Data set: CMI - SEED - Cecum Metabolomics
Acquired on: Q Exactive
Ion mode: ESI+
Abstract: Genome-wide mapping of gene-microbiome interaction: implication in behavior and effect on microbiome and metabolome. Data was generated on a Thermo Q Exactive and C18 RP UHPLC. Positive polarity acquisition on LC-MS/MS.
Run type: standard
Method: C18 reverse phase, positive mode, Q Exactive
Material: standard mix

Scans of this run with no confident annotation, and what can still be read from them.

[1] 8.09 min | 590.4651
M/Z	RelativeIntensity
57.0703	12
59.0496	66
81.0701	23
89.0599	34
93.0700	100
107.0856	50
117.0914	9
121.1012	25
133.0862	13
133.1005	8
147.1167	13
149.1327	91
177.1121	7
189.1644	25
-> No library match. Formula: undetermined. Fragments with one fitting formula: 149.1327 C11H17+, 147.1167 C11H15+, 133.0862 C6H13O3+, 121.1012 C9H13+, 117.0914 C6H13O2+, 107.0856 C8H11+, 93.0700 C7H9+, 89.0599 C4H9O2+, 81.0701 C6H9+, 59.0496 C3H7O+, 57.0703 C4H9+. Possible markers: 89.0599 (polyethylene glycol unit).

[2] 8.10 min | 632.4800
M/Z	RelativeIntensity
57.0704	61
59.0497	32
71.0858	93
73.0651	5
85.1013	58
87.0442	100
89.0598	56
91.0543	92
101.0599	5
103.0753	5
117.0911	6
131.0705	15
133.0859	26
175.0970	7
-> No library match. Formula: undetermined. Fragments with one fitting formula: 133.0859 C6H13O3+, 131.0705 C6H11O3+, 117.0911 C6H13O2+, 91.0543 C7H7+, 89.0598 C4H9O2+, 87.0442 C4H7O2+, 85.1013 C6H13+, 71.0858 C5H11+, 59.0497 C3H7O+, 57.0704 C4H9+. Possible markers: 133.0859 (polyethylene glycol unit), 91.0543 (benzyl or tropylium), 89.0598 (polyethylene glycol unit).

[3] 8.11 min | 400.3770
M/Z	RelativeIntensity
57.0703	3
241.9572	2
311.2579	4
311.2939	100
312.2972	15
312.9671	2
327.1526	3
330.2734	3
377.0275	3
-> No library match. Tentative formulas, best first: C24H50NO3+ (47% of fragment height).

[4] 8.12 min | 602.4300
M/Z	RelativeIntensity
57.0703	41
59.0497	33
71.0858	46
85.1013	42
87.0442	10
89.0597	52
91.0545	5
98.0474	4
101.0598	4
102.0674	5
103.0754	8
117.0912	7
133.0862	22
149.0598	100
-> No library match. Formula: undetermined. Fragments with one fitting formula: 133.0862 C6H13O3+, 117.0912 C6H13O2+, 103.0754 C5H11O2+, 91.0545 C7H7+, 89.0597 C4H9O2+, 87.0442 C4H7O2+, 85.1013 C6H13+, 71.0858 C5H11+, 59.0497 C3H7O+, 57.0703 C4H9+. Possible markers: 133.0862 (polyethylene glycol unit), 89.0597 (polyethylene glycol unit).

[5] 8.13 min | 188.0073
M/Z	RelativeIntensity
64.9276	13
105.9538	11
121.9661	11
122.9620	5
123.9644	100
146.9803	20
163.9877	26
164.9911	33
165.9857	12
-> Reads as inorganic or metal-containing ion. (p = 0.80)

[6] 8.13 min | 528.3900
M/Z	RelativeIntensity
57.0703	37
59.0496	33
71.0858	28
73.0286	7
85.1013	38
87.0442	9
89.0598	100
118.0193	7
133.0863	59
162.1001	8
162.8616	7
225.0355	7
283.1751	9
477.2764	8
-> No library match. Tentative formulas, best first: C29H54NO7+ (73% of fragment height). Under C29H54NO7+: assigned ions: 283.1751 C12H27O7+, 87.0442 C4H7O2+, 85.1013 C6H13+, 73.0286 C3H5O2+, 71.0858 C5H11+, 59.0496 C3H7O+, 57.0703 C4H9+.

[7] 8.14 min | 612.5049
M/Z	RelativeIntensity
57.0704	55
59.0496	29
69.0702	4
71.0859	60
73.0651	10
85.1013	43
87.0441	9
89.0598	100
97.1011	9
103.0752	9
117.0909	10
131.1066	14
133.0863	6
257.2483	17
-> Tentatively CCCCCCCCCCCCOCCOCCOCCOCCOCCOCCOCCOCCOCCCC or a related isomer (C32H66O9, [M+NH4]+). (p = 0.63).
Peaks: 57.0704 = C4H9+; 59.0496 = C3H7O+; 69.0702 = C5H9+; 71.0859 = C5H11+; 73.0651 = C4H9O+; 85.1013 = C6H13+; 87.0441 = C4H7O2+; 97.1011 = C7H13+; 103.0752 = C5H11O2+; 117.0909 = C6H13O2+; 131.1066 = C7H15O2+; 257.2483 = C16H33O2+
Ranked candidates for C32H66O9 [M+NH4]+: CCCCCCCCCCCCOCCOCCOCCOCCOCCOCCOCCOCCOCCCC: 63%; CCCCCCCCCCCCCCCCOCCOCCOCCOCCOCCOCCOCCOCCO: 4%; not listed: 33%

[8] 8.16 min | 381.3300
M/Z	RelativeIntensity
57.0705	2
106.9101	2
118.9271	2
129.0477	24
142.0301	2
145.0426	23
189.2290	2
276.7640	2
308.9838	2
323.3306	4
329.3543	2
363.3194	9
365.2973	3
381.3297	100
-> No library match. Formula: undetermined. Neutral losses: H2O to 363.3194. Fragments with one fitting formula: 57.0705 C4H9+.
